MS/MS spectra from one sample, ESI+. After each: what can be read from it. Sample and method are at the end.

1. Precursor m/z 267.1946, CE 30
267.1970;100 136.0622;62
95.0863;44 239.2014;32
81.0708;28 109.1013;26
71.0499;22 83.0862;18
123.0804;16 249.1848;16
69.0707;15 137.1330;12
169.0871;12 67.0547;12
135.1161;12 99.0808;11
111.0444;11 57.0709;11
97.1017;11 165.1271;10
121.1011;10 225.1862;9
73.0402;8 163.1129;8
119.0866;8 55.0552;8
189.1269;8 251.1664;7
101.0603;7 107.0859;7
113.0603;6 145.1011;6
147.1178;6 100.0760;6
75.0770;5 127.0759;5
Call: Ion formula C16H27O3+; adduct and structure open. Retention 13.4 min.
Fragment ions: 267.1970 C16H27O3+ precursor | 249.1848 C16H25O2+ (H2O lost) | 239.2014 C15H27O2+ (CO lost) | 225.1862 C14H25O2+ (C2H2O lost) | 169.0871 C9H13O3+ (C7H14 lost) | 165.1271 C11H17O+ (C5H10O2 lost) | 163.1129 C11H15O+ (C5H12O2 lost) | 147.1178 C11H15+ (C5H12O3 lost) | 145.1011 C11H13+ (C5H14O3 lost) | 137.1330 C10H17+ (C6H10O3 lost) | 127.0759 C7H11O2+ (C9H16O lost) | 123.0804 C8H11O+ (C8H16O2 lost) | 121.1011 C9H13+ (C7H14O3 lost) | 119.0866 C9H11+ (C7H16O3 lost) | 113.0603 C6H9O2+ (C10H18O lost) | 111.0444 C6H7O2+ (C10H20O lost) | 109.1013 C8H13+ (C8H14O3 lost) | 107.0859 C8H11+ (C8H16O3 lost) | 101.0603 C5H9O2+ (C11H18O lost) | 99.0808 C6H11O+ (C10H16O2 lost) | 97.1017 C7H13+ (C9H14O3 lost) | 95.0863 C7H11+ (C9H16O3 lost) | 83.0862 C6H11+ (C10H16O3 lost) | 81.0708 C6H9+ (C10H18O3 lost) | 71.0499 C4H7O+ (C12H20O2 lost) | 69.0707 C5H9+ (C11H18O3 lost) | 67.0547 C5H7+ | 57.0709 C4H9+ | 55.0552 C4H7+

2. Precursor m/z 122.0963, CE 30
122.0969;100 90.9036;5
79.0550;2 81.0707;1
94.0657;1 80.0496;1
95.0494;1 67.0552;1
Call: Ion formula C8H12N+; adduct and structure open. Retention 13.4 min.
Fragment ions: 122.0969 C8H12N+ precursor | 94.0657 C6H8N+ (C2H4 lost) | 81.0707 C6H9+ (C2H3N lost) | 80.0496 C5H6N+ (C3H6 lost) | 79.0550 C6H7+ (C2H5N lost) | 67.0552 C5H7+ (C3H5N lost)
Structure candidates for C8H11N [M+H]+, most likely first: 2,4,6-Trimethylpyridine, Cc1cc(C)nc(C)c1: 45% | none of these: 55%

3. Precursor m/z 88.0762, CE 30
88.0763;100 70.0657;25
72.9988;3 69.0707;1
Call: Ion formula C4H10NO+; adduct and structure open. Retention 13.4 min.
Fragment ions: 88.0763 C4H10NO+ precursor | 70.0657 C4H8N+ (H2O lost)
Structure candidates, most likely first: Diethanolamine, OCCNCCO as [M+H-H2O]+: 28% | 1,2-dimethylaziridin-2-ol, CN1CC1(C)O as [M+H]+: 5% | 2-(1-Aziridinyl)ethanol, OCCN1CC1 as [M+H]+: 4% | none of these: 63%

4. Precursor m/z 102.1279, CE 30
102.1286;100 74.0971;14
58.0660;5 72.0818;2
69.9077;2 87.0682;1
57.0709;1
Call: Likely Triethylamine, CCN(CC)CC (C6H15N, [M+H]+). Retention 13.4 min.
Fragment ions: 102.1286 C6H16N+ precursor | 74.0971 C4H12N+ (C2H4 lost) | 72.0818 C4H10N+ (C2H6 lost) | 58.0660 C3H8N+ (C3H8 lost) | 57.0709 C4H9+ (C2H7N lost)
Structure candidates for C6H15N [M+H]+, most likely first: Triethylamine, CCN(CC)CC: 77% | none of these: 23%

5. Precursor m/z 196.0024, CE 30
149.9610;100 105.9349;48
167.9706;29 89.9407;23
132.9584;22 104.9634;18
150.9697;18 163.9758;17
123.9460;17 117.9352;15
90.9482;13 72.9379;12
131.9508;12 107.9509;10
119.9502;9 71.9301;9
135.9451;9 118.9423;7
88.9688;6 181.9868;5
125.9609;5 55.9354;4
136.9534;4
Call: Reads as inorganic or metal-containing ion. Retention 13.4 min.

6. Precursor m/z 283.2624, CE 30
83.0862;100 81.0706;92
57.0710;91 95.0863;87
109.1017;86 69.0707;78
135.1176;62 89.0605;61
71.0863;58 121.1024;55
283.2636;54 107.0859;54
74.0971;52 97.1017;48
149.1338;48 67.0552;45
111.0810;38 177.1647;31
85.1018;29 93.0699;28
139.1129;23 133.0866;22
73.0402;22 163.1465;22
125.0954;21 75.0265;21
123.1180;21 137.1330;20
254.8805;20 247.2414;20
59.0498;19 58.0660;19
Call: C18H35O2+; most likely C18H34O2 as [M+H]+. No structure assigned. Retention 13.4 min.
Fragment ions: 283.2636 C18H35O2+ precursor | 149.1338 C11H17+ (C7H18O2 lost) | 139.1129 C9H15O+ (C9H20O lost) | 137.1330 C10H17+ (C8H18O2 lost) | 135.1176 C10H15+ (C8H20O2 lost) | 123.1180 C9H15+ (C9H20O2 lost) | 121.1024 C9H13+ (C9H22O2 lost) | 111.0810 C7H11O+ (C11H24O lost) | 109.1017 C8H13+ (C10H22O2 lost) | 107.0859 C8H11+ (C10H24O2 lost) | 97.1017 C7H13+ (C11H22O2 lost) | 95.0863 C7H11+ (C11H24O2 lost) | 93.0699 C7H9+ (C11H26O2 lost) | 85.1018 C6H13+ (C12H22O2 lost) | 83.0862 C6H11+ | 81.0706 C6H9+ | 71.0863 C5H11+ | 69.0707 C5H9+ | 67.0552 C5H7+ | 59.0498 C3H7O+ | 57.0710 C4H9+

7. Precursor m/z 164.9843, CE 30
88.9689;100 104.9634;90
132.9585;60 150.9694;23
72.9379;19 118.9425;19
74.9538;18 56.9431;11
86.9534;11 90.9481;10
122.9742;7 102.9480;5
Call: Reads as inorganic or metal-containing ion. Retention 13.4 min.

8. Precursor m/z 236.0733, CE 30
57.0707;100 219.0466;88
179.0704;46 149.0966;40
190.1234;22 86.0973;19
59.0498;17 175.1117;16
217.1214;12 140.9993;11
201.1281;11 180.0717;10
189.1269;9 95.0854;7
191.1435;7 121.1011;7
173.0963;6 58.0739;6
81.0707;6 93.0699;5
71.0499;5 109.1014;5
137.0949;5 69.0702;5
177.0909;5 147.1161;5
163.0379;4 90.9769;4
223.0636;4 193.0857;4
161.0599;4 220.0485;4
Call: Tentative composition C12H14NO2S+. Retention 13.5 min.

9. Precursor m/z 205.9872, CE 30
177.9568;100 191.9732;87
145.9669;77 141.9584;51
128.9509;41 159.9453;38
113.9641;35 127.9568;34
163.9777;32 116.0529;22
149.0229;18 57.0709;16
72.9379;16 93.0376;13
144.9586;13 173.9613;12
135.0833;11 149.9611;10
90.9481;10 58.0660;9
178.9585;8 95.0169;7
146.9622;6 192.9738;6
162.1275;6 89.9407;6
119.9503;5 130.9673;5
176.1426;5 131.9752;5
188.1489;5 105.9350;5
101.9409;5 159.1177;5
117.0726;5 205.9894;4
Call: Reads as inorganic or metal-containing ion. Retention 13.4 min.

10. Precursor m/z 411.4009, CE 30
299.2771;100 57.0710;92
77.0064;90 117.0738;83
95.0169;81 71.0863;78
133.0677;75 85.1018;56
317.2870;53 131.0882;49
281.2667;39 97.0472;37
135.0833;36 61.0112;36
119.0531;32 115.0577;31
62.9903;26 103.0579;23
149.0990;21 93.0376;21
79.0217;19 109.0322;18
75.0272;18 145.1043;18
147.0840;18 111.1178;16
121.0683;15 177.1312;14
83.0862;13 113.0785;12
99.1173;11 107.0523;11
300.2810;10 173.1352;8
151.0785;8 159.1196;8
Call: Low-mass fragments fit 111.1178 C8H15+, 99.1173 C7H15+, 85.1018 C6H13+, 83.0862 C6H11+, 71.0863 C5H11+. Retention 13.4 min.

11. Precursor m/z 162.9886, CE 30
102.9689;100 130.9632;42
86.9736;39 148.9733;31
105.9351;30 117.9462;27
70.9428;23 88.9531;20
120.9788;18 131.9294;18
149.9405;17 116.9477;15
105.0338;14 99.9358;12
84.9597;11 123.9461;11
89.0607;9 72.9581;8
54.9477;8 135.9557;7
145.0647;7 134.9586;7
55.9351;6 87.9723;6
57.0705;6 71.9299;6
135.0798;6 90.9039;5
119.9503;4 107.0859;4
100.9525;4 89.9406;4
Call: Reads as inorganic or metal-containing ion. Retention 13.4 min.

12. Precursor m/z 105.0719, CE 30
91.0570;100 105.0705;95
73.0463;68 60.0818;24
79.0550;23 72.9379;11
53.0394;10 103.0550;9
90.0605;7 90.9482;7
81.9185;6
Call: Neutral losses: CH4O to 73.0463. Low-mass fragments fit 103.0550 C8H7+, 79.0550 C6H7+. Retention 13.4 min.

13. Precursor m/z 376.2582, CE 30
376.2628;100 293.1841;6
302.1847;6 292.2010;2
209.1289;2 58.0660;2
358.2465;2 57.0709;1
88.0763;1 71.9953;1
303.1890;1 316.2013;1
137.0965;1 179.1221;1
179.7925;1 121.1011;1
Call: Tentative composition C21H34N3O3+. This scan alone may not settle the call. Retention 13.4 min.

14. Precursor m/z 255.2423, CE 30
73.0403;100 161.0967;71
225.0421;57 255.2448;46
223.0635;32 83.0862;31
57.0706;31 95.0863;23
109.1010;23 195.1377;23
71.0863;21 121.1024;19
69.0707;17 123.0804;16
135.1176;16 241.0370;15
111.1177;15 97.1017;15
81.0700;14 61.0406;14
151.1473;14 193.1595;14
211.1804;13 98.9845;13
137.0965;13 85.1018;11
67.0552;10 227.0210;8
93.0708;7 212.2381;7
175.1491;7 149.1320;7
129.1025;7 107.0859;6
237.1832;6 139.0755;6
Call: C15H31N2O+; most likely C15H30N2O as [M+H]+. No structure assigned. The call may need more than this one scan. Retention 13.4 min.
Fragment ions: 255.2448 C15H31N2O+ precursor | 212.2381 C14H30N+ (HNCO lost) | 211.1804 C12H23N2O+ (C3H8 lost) | 137.0965 C9H13O+ (C6H18N2 lost) | 135.1176 C10H15+ (C5H16N2O lost) | 129.1025 C6H13N2O+ (C9H18 lost) | 123.0804 C8H11O+ (C7H20N2 lost) | 121.1024 C9H13+ (C6H18N2O lost) | 111.1177 C8H15+ (C7H16N2O lost) | 109.1010 C8H13+ (C7H18N2O lost) | 107.0859 C8H11+ (C7H20N2O lost) | 97.1017 C7H13+ (C8H18N2O lost) | 95.0863 C7H11+ (C8H20N2O lost) | 93.0708 C7H9+ (C8H22N2O lost) | 85.1018 C6H13+ (C9H18N2O lost) | 83.0862 C6H11+ (C9H20N2O lost) | 81.0700 C6H9+ (C9H22N2O lost) | 73.0403 C2H5N2O+ (C13H26 lost) | 71.0863 C5H11+ (C10H20N2O lost) | 69.0707 C5H9+ (C10H22N2O lost) | 67.0552 C5H7+ (C10H24N2O lost) | 57.0706 C4H9+ (C11H22N2O lost)

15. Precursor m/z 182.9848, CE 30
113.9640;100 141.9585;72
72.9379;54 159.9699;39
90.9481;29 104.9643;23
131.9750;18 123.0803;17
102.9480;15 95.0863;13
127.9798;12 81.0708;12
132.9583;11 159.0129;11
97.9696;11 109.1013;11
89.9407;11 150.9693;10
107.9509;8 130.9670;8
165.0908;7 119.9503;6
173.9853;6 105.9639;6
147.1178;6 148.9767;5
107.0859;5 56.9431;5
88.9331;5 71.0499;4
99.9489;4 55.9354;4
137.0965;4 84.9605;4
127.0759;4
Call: Reads as inorganic or metal-containing ion. Retention 13.4 min.

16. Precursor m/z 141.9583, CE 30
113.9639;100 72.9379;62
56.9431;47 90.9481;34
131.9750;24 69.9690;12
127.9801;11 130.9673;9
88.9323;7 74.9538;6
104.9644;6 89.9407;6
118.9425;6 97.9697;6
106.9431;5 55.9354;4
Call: Reads as inorganic or metal-containing ion. Retention 13.4 min.

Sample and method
Organism: Homo sapiens
MS platform: Agilent 6545 QTOF
Material: breast cancer cells
Genotype: KDM2B knockdown (shKDM2B)
Strain: MDA-MB-231
Extract: 80% methanol
Sample: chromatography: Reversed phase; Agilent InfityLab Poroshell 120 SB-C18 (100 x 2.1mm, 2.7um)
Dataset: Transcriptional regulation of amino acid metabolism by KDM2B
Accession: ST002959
